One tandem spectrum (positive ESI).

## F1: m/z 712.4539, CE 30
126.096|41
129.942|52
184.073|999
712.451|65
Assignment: A weak lead: PS 32:3, C38H68NO10P, [M+H-H2O]+. Observed at 4.2 min.
Assigned peaks: m/z 184.073 C5H15NO4P+; m/z 712.451 precursor

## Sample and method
Instrument: Thermo Orbitrap ID-X Tribrid
This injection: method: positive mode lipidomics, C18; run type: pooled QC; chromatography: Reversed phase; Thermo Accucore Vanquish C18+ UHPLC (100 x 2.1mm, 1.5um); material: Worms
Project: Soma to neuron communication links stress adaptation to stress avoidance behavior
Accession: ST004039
